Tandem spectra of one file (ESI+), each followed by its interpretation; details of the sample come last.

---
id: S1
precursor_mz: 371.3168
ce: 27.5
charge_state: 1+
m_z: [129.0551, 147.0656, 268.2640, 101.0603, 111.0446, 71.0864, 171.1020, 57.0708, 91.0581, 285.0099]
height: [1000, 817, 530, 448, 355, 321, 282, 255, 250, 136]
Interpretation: Tentatively Di(2-ethylhexyl) adipate, CCCCC(CC)COC(=O)CCCCC(=O)OCC(CC)CCCC (C22H42O4, [M+H]+). Class: Fatty Acyls. tR 17.3 min.
Structure candidates for C22H42O4 [M+H]+, most likely first: Di(2-ethylhexyl) adipate, CCCCC(CC)COC(=O)CCCCC(=O)OCC(CC)CCCC (68%); Dioctyl adipate, CCCCCCCCOC(=O)CCCCC(=O)OCCCCCCCC (8%); other (24%)

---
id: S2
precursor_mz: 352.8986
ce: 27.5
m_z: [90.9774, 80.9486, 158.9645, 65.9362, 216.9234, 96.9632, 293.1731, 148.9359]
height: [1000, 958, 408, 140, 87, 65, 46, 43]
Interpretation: Reads as inorganic or metal-containing ion. tR 17.3 min.

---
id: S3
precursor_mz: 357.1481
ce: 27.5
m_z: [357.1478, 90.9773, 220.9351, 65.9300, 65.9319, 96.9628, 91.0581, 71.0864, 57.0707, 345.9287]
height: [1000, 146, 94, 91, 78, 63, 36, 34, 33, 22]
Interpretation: Composition C24H21O3+; not identified further. Possibly formed in the source. tR 17.3 min.

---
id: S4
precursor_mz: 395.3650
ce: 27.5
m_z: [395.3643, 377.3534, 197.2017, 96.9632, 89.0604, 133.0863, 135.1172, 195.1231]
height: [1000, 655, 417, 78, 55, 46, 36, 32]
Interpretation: Best ion formula, uncertain: C24H47N2O2+. tR 17.3 min.
Structure candidates for C24H46N2O2 [M+H]+, most likely first: 1,14-diazacyclohexacosane-2,15-dione, O=C1CCCCCCCCCCCNC(=O)CCCCCCCCCCCN1 (35%); other (65%)

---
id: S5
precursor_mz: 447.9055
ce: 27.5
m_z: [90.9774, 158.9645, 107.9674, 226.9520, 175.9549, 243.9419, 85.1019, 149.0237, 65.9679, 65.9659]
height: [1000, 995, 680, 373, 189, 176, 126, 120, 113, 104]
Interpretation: Reads as inorganic or metal-containing ion. tR 17.3 min.

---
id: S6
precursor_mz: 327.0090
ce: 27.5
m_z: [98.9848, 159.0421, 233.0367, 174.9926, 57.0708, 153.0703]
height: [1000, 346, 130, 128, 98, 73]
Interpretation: Best ion formula, uncertain: C9H19Cl3O4P+. The spectrum may be mixed. tR 17.3 min.

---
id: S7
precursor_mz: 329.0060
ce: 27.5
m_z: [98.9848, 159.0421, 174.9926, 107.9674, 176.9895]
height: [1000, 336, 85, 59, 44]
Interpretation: Best ion formula, uncertain: C9H19Cl3O4P+. The selected precursor is its M+2 isotope peak. tR 17.3 min.

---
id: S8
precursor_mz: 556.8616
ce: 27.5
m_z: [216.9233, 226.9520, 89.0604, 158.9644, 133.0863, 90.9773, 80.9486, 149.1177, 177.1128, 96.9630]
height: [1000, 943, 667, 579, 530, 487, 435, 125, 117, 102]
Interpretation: Reads as inorganic or metal-containing ion. tR 17.4 min.

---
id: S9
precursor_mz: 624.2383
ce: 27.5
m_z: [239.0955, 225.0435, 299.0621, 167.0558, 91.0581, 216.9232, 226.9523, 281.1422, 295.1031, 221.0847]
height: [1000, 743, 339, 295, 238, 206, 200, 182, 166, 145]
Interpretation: Reads as siloxane background ion. tR 17.4 min.

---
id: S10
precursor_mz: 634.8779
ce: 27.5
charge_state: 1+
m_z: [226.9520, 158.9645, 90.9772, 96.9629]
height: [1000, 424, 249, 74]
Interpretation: Reads as inorganic or metal-containing ion. tR 17.4 min.

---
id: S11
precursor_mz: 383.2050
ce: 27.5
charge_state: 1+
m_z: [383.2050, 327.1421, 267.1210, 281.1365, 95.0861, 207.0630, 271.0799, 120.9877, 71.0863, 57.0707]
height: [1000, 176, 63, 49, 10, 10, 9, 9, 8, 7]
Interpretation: Precursor loses C4H8 to 327.1421. [M+Na]+ of C18H32O7, probably Tributyl citrate, CCCCOC(=O)CC(O)(CC(=O)OCCCC)C(=O)OCCCC. tR 17.4 min.
Structure candidates for C18H32O7 [M+Na]+, most likely first: Tributyl citrate, CCCCOC(=O)CC(O)(CC(=O)OCCCC)C(=O)OCCCC (89%); tris(2-methylpropyl) 2-hydroxypropane-1,2,3-tricarboxylate, CC(C)COC(=O)CC(O)(CC(=O)OCC(C)C)C(=O)OCC(C)C (6%); other (5%)

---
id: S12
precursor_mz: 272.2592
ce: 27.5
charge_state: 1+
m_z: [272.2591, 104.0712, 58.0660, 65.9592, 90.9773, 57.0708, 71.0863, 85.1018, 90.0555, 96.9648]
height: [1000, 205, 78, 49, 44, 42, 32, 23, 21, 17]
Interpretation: Likely 2-(Dodecyldimethylammonio)acetate, CCCCCCCCCCCC[N+](C)(C)CC(=O)[O-] or a close isomer (C16H33NO2, [M+H]+). tR 17.4 min.
Structure candidates for C16H33NO2 [M+H]+, most likely first: 2-(Dodecyldimethylammonio)acetate, CCCCCCCCCCCC[N+](C)(C)CC(=O)[O-] (71%); other (29%)

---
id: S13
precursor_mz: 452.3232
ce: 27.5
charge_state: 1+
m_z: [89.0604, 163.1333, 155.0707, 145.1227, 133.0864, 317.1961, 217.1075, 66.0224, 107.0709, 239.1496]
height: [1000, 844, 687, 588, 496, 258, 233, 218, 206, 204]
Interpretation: [M+NH4]+ of C22H42O8, probably Bis[2-(2-butoxyethoxy)ethyl] hexandioate, CCCCOCCOCCOC(=O)CCCCC(=O)OCCOCCOCCCC. tR 17.4 min.
Structure candidates for C22H42O8 [M+NH4]+, most likely first: Bis[2-(2-butoxyethoxy)ethyl] hexandioate, CCCCOCCOCCOC(=O)CCCCC(=O)OCCOCCOCCCC (72%); other (28%)

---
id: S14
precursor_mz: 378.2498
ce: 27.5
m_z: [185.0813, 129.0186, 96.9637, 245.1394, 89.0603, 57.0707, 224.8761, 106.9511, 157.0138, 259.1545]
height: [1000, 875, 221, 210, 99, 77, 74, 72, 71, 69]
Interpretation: [M+NH4]+ of C18H32O7, probably Tributyl citrate, CCCCOC(=O)CC(O)(CC(=O)OCCCC)C(=O)OCCCC. tR 17.5 min.
Structure candidates for C18H32O7 [M+NH4]+, most likely first: Tributyl citrate, CCCCOC(=O)CC(O)(CC(=O)OCCCC)C(=O)OCCCC (71%); tris(2-methylpropyl) 2-hydroxypropane-1,2,3-tricarboxylate, CC(C)COC(=O)CC(O)(CC(=O)OCC(C)C)C(=O)OCC(C)C (5%); dibutyl 2-(1-butylperoxyethenyl)-2-hydroxybutanedioate, C=C(OOCCCC)C(O)(CC(=O)OCCCC)C(=O)OCCCC (3%); other (21%)

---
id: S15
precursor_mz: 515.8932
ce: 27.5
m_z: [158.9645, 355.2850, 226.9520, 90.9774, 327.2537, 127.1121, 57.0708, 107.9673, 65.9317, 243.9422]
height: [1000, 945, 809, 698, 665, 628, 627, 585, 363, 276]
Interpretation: Likely salt cluster ion: C6H6NO15Na8+. tR 17.5 min.

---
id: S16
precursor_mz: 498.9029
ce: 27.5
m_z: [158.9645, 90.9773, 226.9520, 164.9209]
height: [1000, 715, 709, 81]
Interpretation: Reads as inorganic or metal-containing ion. tR 17.5 min.

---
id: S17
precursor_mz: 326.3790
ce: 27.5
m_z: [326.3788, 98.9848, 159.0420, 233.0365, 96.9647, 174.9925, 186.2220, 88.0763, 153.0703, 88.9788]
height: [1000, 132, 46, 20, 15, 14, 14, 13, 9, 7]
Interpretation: Best ion formula, uncertain: C22H48N+. tR 17.5 min.

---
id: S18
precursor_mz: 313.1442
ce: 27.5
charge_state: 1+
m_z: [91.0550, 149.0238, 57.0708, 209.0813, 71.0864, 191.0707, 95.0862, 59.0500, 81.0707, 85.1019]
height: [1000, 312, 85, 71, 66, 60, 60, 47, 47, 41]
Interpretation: Likely Benzyl butyl phthalate, CCCCOC(=O)c1ccccc1C(=O)OCc1ccccc1 or a close isomer (C19H20O4, [M+H]+). Class: Benzene and substituted derivatives. The spectrum may be mixed. tR 17.5 min.
Structure candidates for C19H20O4 [M+H]+, most likely first: Benzyl butyl phthalate, CCCCOC(=O)c1ccccc1C(=O)OCc1ccccc1 (90%); other (10%)

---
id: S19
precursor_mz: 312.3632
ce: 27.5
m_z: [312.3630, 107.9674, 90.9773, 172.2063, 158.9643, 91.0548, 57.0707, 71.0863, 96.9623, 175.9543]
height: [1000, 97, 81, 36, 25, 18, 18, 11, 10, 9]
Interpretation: By mass alone: 172.2063 C11H26N+, 91.0548 C7H7+. The spectrum may be mixed. tR 17.5 min.

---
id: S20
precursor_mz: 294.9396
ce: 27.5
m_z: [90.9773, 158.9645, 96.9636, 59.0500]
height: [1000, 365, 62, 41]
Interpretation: Reads as inorganic or metal-containing ion. tR 17.5 min.

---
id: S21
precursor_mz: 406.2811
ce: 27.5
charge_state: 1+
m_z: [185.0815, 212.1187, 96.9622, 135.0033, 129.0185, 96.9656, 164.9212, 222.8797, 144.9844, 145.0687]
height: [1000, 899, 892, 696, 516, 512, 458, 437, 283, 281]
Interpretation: Best ion formula, uncertain: C20H40NO7+. The call may need more than this one scan. Some main peaks are unassigned, so the spectrum may be mixed. tR 17.5 min.

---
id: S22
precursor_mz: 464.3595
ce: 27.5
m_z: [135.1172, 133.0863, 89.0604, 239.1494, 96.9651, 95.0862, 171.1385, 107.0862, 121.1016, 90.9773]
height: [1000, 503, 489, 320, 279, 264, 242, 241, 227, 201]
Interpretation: Best ion formula, uncertain: C24H50NO7+. The call may need more than this one scan. tR 17.5 min.
Structure candidates for C24H46O7 [M+NH4]+, most likely first: Tetraethylene glycol di(2-ethylhexanoate), CCCCC(CC)C(=O)OCCOCCOCCOCCOC(=O)C(CC)CCCC (48%); 2-[2-[2-(2-octanoyloxyethoxy)ethoxy]ethoxy]ethyl octanoate, CCCCCCCC(=O)OCCOCCOCCOCCOC(=O)CCCCCCC (3%); other (49%)

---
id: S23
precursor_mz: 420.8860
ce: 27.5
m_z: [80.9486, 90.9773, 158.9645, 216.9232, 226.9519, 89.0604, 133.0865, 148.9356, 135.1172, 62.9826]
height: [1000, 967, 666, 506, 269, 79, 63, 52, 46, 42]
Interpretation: Reads as inorganic or metal-containing ion. tR 17.6 min.

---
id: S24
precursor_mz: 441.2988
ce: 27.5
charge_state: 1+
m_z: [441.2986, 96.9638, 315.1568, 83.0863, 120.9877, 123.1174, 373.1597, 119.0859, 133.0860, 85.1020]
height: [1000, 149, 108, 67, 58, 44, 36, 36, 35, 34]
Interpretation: Composition C26H42NaO4+; not identified further. This scan alone may not settle the call. tR 17.6 min.

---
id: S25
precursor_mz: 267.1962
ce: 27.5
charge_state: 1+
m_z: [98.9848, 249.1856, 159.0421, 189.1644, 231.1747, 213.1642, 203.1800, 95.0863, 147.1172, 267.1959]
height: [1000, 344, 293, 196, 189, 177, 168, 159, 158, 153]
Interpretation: Precursor loses H2O to 249.1856, 2 H2O to 231.1747, 3 H2O to 213.1642, CH2O2 + H2O to 203.1800. Composition C16H27O3+; not identified further. tR 17.6 min.

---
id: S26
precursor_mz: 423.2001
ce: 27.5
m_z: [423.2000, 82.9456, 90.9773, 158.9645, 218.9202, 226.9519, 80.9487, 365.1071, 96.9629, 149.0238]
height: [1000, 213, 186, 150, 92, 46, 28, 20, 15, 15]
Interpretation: Composition C20H32NaO8+; not identified further. Another ion of the same compound would help confirm this. tR 17.6 min.

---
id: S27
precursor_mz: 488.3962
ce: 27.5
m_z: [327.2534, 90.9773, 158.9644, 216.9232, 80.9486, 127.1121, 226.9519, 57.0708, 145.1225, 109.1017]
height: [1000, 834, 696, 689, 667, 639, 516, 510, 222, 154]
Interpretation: Best ion formula, uncertain: C27H54NO6+. The spectrum may be mixed. tR 17.6 min.

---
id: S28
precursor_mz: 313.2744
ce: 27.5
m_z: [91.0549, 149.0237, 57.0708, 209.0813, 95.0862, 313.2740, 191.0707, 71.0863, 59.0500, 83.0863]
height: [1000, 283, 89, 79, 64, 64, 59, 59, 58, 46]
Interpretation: A weak lead: MG 16:0, C19H38O4, [M+H-H2O]+. The spectrum may be mixed. tR 17.6 min.

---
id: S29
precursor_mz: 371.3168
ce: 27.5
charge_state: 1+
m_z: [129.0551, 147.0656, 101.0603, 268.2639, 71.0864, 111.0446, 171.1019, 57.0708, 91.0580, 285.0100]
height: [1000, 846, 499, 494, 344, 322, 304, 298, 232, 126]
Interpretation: Tentatively Di(2-ethylhexyl) adipate, CCCCC(CC)COC(=O)CCCCC(=O)OCC(CC)CCCC (C22H42O4, [M+H]+). tR 17.6 min.
Structure candidates for C22H42O4 [M+H]+, most likely first: Di(2-ethylhexyl) adipate, CCCCC(CC)COC(=O)CCCCC(=O)OCC(CC)CCCC (68%); Dioctyl adipate, CCCCCCCCOC(=O)CCCCC(=O)OCCCCCCCC (8%); other (24%)

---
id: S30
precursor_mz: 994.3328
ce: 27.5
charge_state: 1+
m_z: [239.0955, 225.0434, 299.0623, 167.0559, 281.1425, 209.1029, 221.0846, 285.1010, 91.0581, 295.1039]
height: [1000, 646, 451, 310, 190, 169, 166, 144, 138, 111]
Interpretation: Reads as siloxane background ion. tR 17.7 min.

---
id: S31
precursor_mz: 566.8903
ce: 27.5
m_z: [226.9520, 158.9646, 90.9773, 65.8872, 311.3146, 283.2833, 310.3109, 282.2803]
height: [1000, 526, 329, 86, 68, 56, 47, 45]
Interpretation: Likely salt cluster ion: C8O8F12Na5+. tR 17.7 min.

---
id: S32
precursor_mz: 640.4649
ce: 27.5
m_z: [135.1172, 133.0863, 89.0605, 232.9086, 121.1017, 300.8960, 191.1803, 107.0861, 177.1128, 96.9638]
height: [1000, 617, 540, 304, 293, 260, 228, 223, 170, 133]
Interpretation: Best ion formula, uncertain: C32H66NO11+. The call may need more than this one scan. tR 17.7 min.

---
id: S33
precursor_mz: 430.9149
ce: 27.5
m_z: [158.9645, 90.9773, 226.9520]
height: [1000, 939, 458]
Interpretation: Likely salt cluster ion: C6H6O12Na7+. tR 17.7 min.

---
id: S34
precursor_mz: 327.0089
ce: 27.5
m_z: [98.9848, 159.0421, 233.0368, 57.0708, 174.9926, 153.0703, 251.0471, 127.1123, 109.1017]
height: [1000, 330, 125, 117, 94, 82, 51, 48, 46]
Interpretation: Best ion formula, uncertain: C9H19Cl3O4P+. The spectrum may be mixed. tR 17.7 min.

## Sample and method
Organism or sample type: Homo sapiens
MS platform: Thermo Q Exactive Orbitrap
Study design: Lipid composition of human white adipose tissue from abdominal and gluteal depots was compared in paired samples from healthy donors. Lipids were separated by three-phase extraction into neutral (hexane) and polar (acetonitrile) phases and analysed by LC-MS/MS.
Clinical group: healthy
Material: adipose tissue
Extract: acetonitrile phase (polar lipids)
Sample metadata: extraction phase: ACN; chromatography: Reversed phase; Thermo Accucore C18 (150 x 2.1mm,2.6um)
Project: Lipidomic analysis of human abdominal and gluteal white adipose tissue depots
